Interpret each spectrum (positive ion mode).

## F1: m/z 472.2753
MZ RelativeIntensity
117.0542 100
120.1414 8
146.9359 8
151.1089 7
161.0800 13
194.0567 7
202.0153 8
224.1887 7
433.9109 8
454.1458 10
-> C20H42NO11+; most likely C20H38O11 as [M+NH4]+. No structure assigned. A better scan would help confirm this. tR 4.7 min.
Structure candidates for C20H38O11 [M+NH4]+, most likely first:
- CCOC(=O)CCOCCOCCOCCOCCOCCOCCOCC(=O)OC 0.11
- COC(=O)COCCOCCOCCOCCOCCOCCOCCOCC(C)=O (in silico) 0.04
- COC(=O)CCCOCCOCCOCCOCCOCCOCCOCC(=O)OC (in silico) 0.03
- none of these 0.82
Peaks:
- 117.0542 C5H9O3+
- 161.0800 C7H13O4+

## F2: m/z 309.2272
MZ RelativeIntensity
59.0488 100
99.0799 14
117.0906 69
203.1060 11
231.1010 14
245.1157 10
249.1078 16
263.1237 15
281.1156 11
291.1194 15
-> [M+H]+ of C15H32O6; probably PPG (5), CC(O)COC(C)COC(C)COC(C)COC(C)CO or a near isomer. Class: Organooxygen compounds. tR 5.0 min.
Structure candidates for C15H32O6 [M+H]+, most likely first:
- PPG (5), CC(O)COC(C)COC(C)COC(C)COC(C)CO 0.42
- none of these 0.58
Peaks:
- 59.0488 C3H7O+
- 99.0799 C6H11O+
- 117.0906 C6H13O2+

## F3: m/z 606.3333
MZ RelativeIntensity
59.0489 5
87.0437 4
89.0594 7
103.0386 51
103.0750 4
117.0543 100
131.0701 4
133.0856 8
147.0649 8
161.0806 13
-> Likely COC(=O)COCCOCCOCCOCCOCCOCCOCCOCCOCCOCCOCC(=O)O (C25H48O15, [M+NH4]+). Class: Carboxylic acids and derivatives. tR 4.7 min.
Structure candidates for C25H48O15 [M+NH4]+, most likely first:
- COC(=O)COCCOCCOCCOCCOCCOCCOCCOCCOCCOCCOCC(=O)O 0.71
- none of these 0.29
Peaks:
- 59.0489 C3H7O+
- 87.0437 C4H7O2+
- 89.0594 C4H9O2+
- 103.0386 C4H7O3+
- 117.0543 C5H9O3+ (piece *CCOCC(=O)OC)
- 133.0856 C6H13O3+
- 147.0649 C6H11O4+
- 161.0806 C7H13O4+ (piece *CCOCCOCC(=O)OC)

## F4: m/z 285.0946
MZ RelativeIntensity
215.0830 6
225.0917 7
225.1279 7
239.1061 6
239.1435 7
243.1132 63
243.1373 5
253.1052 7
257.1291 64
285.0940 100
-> Likely calcium adduct ion: CaC11H21N2O2S+. tR 5.1 min.

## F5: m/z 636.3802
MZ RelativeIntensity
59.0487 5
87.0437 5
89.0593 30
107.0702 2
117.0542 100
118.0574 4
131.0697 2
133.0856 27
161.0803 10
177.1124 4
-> Likely COC(=O)COCCOCCOCCOCCOCCOCCOCCOCCOCCOCCOCCOCCO (C27H54O15, [M+NH4]+). Class: Carboxylic acids and derivatives. tR 4.8 min.
Structure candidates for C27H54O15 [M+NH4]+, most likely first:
- COC(=O)COCCOCCOCCOCCOCCOCCOCCOCCOCCOCCOCCOCCO 0.74
- O=C(O)CCOCCOCCOCCOCCOCCOCCOCCOCCOCCOCCOCCOCCO 0.06
- none of these 0.20
Peaks:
- 59.0487 C3H7O+
- 87.0437 C4H7O2+
- 89.0593 C4H9O2+ (piece *CCOCCO)
- 117.0542 C5H9O3+
- 133.0856 C6H13O3+ (piece *CCOCCOCCO)
- 161.0803 C7H13O4+

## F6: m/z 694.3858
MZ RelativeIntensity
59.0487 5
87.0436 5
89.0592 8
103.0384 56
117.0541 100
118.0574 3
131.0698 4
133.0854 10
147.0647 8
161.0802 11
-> Tentatively COC(=O)COCCOCCOCCOCCOCCOCCOCCOCCOCCOCCOCCOCCOCC(=O)O (C29H56O17, [M+NH4]+). Class: Carboxylic acids and derivatives. tR 5.0 min.
Structure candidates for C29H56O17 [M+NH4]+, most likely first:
- COC(=O)COCCOCCOCCOCCOCCOCCOCCOCCOCCOCCOCCOCCOCC(=O)O 0.62
- none of these 0.38
Peaks:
- 59.0487 C3H7O+
- 87.0436 C4H7O2+
- 89.0592 C4H9O2+
- 103.0384 C4H7O3+
- 117.0541 C5H9O3+
- 133.0854 C6H13O3+
- 147.0647 C6H11O4+
- 161.0802 C7H13O4+

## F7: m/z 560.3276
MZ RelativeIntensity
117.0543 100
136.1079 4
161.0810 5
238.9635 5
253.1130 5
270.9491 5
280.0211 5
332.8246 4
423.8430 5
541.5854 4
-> C24H50NO13+; most likely C24H46O13 as [M+NH4]+. No structure assigned. A better scan would help confirm this. tR 5.1 min.
Structure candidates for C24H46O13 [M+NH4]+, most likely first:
- CCOC(=O)CCOCCOCCOCCOCCOCCOCCOCCOCCOCC(=O)OC 0.09
- COC(=O)CCCOCCOCCOCCOCCOCCOCCOCCOCCOCC(=O)OC (in silico) 0.04
- COC(=O)COCCOCCOCCOCCOCCOCCOCCOCCOCCOCC(C)=O (in silico) 0.03
- none of these 0.84
Peaks:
- 117.0543 C5H9O3+
- 161.0810 C7H13O4+

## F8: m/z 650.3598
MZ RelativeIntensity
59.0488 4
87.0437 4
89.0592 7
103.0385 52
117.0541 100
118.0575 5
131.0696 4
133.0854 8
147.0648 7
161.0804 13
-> Likely COC(=O)COCCOCCOCCOCCOCCOCCOCCOCCOCCOCCOCCOCC(=O)O (C27H52O16, [M+NH4]+). Class: Carboxylic acids and derivatives. tR 4.8 min.
Structure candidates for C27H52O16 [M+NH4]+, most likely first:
- COC(=O)COCCOCCOCCOCCOCCOCCOCCOCCOCCOCCOCCOCC(=O)O 0.71
- none of these 0.29
Peaks:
- 59.0488 C3H7O+
- 89.0592 C4H9O2+
- 103.0385 C4H7O3+
- 117.0541 C5H9O3+ (piece *CCOCC(=O)OC)
- 133.0854 C6H13O3+
- 147.0648 C6H11O4+
- 161.0804 C7H13O4+ (piece *CCOCCOCC(=O)OC)

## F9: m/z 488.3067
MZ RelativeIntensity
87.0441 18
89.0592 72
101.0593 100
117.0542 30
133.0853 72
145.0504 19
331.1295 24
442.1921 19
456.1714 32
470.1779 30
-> Tentative composition C21H46NO11+. A better scan would help confirm this. tR 4.9 min.
Peaks:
- 87.0441 C4H7O2+
- 89.0592 C4H9O2+
- 101.0593 C5H9O2+
- 117.0542 C5H9O3+
- 133.0853 C6H13O3+

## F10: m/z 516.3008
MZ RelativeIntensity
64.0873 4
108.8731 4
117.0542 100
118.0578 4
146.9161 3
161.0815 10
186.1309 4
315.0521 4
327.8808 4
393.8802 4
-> C22H46NO12+; most likely C22H42O12 as [M+NH4]+. No structure assigned. A better scan would help confirm this. tR 4.9 min.
Structure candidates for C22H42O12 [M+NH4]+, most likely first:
- CCOC(=O)CCOCCOCCOCCOCCOCCOCCOCCOCC(=O)OC 0.06
- COC(=O)COCCOCCOCCOCCOCCOCCOCCOCCOCC(C)=O (in silico) 0.05
- COC(=O)CCCOCCOCCOCCOCCOCCOCCOCCOCC(=O)OC (in silico) 0.03
- none of these 0.86
Peaks:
- 117.0542 C5H9O3+

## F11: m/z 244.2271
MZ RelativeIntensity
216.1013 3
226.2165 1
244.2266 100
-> C14H30NO2+; most likely C14H29NO2 as [M+H]+. No structure assigned. tR 5.1 min.

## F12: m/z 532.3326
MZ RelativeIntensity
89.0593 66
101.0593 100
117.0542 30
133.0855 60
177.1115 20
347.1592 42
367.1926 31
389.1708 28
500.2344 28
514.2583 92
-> Tentatively CCOC(=O)CCOCCOCCOCCOCCOCCOCCOCCOCCOCCO (C23H46O12, [M+NH4]+). tR 5.0 min.

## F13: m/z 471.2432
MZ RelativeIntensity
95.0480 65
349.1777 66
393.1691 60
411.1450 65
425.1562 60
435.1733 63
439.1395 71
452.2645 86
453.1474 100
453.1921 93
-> Tentative composition C20H39O12+. A better scan would help confirm this. tR 4.9 min.

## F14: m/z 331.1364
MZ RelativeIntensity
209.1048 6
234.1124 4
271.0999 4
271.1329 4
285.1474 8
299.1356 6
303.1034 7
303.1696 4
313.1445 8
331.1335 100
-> Likely calcium adduct ion: CaC13H27N2O3S+. tR 4.8 min.

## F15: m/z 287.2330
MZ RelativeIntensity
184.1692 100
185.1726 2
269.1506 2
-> Tentative composition C15H31N2O3+. Class: Carboxylic acids and derivatives. tR 4.8 min.
Structure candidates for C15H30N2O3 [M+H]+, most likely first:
- carboxymethyl-dimethyl-[3-(octanoylamino)propyl]azanium, CCCCCCCC(=O)NCCC[N+](C)(C)CC(=O)[O-] 0.49
- none of these 0.51
Peaks:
- 184.1692 C11H22NO+

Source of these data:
Source given for the study: environmental samples
Mass spectrometer: LTQ Orbitrap Elite
Material: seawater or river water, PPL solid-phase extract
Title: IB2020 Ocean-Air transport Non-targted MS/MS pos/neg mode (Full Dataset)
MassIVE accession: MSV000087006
